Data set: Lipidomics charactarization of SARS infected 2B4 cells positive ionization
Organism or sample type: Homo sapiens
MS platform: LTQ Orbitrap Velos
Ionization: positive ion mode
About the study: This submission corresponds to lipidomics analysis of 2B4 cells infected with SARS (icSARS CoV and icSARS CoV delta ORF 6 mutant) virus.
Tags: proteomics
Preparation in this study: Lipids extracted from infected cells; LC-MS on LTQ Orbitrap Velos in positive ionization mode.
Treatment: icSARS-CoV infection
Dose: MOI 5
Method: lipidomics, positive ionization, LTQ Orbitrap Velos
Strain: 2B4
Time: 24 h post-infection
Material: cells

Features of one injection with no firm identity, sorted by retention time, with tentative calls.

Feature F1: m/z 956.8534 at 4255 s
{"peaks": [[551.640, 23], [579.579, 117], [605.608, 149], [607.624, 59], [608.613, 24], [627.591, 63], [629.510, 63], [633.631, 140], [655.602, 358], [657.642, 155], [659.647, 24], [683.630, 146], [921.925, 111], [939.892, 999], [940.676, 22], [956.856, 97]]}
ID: Ion formula probably C61H114NO6+. Much of the strong signal is not assigned to this ion.

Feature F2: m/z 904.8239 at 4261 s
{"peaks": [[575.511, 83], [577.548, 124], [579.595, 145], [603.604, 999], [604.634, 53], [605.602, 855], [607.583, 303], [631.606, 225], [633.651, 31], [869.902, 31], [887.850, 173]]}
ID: Ion formula probably C57H110NO6+. A better scan would help confirm this.

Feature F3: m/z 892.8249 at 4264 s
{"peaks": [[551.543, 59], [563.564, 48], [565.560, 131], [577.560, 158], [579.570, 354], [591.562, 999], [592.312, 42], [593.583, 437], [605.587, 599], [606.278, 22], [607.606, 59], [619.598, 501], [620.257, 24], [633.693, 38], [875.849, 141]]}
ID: Ion formula probably C56H110NO6+. A better scan would help confirm this.

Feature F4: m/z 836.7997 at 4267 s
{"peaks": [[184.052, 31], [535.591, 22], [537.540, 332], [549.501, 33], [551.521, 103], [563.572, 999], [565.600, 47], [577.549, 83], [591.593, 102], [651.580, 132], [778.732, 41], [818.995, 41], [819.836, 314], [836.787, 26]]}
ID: Ion formula probably C53H106NO5+.
Peaks:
  563.572 C38H75O2+
  577.549 C38H73O3+

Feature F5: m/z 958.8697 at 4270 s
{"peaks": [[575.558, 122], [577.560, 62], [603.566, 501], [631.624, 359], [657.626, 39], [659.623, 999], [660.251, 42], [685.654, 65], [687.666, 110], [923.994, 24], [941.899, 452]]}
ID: Ion formula probably C61H116NO6+.

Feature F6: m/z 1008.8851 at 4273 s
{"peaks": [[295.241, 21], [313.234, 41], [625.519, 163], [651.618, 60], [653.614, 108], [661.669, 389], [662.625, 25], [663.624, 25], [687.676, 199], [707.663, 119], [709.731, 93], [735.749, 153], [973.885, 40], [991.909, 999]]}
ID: Ion formula probably C65H118NO6+.

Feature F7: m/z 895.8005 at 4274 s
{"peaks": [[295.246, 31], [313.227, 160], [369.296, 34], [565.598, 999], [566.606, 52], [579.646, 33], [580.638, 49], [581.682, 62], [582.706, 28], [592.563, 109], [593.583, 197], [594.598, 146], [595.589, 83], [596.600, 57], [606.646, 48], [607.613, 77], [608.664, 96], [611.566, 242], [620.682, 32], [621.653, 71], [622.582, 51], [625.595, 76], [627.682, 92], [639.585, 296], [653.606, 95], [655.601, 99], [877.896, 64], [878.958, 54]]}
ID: Ion formula probably C59H107O5+. A better scan would help confirm this.

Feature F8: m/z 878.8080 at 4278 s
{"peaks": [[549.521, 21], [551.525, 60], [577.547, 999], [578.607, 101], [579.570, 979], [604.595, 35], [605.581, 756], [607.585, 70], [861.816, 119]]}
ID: Ion formula probably C55H108NO6+.

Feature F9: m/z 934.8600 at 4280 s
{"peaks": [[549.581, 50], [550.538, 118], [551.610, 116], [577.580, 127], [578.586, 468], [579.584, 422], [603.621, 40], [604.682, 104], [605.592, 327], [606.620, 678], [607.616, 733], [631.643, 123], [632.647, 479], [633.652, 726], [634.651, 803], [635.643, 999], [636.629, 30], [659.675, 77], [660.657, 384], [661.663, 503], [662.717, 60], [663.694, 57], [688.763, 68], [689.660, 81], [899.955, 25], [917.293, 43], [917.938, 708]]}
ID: Ion formula probably C59H114NO6+. What was isolated is the M+2 isotope of that ion.

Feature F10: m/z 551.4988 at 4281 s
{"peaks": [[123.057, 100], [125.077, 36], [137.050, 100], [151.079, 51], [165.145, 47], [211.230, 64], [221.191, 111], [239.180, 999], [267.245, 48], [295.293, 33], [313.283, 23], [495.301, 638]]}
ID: The ion is C35H67O4+. A better scan would help confirm this.

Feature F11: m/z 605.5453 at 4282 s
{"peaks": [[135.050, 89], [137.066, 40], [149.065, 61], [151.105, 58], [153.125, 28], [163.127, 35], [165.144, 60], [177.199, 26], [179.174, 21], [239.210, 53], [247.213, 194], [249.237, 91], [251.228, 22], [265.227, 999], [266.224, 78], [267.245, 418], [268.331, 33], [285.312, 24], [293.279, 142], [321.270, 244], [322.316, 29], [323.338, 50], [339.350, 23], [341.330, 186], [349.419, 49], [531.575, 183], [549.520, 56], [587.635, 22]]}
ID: Ion formula probably C39H73O4+. A better scan would help confirm this.

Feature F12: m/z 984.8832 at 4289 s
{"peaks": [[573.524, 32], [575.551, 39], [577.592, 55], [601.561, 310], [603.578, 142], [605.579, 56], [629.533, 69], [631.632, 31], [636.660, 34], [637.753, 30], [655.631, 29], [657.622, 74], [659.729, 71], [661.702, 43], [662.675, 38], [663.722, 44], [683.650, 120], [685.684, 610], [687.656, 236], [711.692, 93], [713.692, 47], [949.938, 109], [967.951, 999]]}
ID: Ion formula probably C63H118NO6+. A better scan would help confirm this.

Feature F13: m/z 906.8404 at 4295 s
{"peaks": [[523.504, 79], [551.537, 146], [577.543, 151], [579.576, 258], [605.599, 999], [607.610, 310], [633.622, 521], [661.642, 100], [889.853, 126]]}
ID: Ion formula probably C57H112NO6+. A better scan would help confirm this.

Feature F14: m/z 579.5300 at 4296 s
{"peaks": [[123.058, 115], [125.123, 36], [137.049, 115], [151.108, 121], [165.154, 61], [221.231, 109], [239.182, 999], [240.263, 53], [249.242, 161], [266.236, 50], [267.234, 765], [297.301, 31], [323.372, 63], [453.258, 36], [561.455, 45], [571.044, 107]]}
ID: The ion is C37H71O4+. A better scan would help confirm this.

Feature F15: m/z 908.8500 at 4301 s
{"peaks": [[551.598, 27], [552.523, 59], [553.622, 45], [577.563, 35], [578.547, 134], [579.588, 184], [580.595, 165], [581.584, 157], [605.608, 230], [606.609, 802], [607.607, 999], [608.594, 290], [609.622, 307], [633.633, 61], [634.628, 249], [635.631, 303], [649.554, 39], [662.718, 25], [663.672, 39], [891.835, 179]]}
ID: Ion formula probably C57H112NO6+. What was isolated is the M+2 isotope of that ion.

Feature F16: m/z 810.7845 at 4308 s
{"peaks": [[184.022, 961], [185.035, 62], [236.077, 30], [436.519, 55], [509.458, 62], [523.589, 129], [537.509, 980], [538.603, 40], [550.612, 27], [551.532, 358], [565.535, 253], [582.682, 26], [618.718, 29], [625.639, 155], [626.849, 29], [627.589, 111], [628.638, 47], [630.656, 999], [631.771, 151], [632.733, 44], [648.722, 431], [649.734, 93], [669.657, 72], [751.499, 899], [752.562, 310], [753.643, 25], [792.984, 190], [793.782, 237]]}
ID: Ion formula probably C51H104NO5+. A better scan would help confirm this.

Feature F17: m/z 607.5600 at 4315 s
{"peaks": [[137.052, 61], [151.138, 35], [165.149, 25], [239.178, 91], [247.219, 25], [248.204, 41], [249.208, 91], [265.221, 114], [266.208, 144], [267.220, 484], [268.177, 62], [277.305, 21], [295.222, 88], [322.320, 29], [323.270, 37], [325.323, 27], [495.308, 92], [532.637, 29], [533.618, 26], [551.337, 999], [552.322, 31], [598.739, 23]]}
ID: The ion is C39H75O4+. A better scan would help confirm this.

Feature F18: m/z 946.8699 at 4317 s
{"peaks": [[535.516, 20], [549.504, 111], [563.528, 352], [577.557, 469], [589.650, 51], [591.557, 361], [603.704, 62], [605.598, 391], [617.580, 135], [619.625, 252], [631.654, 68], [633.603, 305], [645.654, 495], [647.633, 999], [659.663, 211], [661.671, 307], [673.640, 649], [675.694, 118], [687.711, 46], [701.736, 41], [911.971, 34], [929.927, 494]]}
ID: Ion formula probably C60H116NO6+.

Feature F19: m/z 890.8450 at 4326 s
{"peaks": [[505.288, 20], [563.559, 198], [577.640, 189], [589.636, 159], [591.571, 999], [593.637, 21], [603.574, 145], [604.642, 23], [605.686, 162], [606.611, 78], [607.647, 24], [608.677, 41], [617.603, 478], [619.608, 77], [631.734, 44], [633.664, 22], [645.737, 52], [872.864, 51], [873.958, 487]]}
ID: Ion formula probably C57H112NO5+.
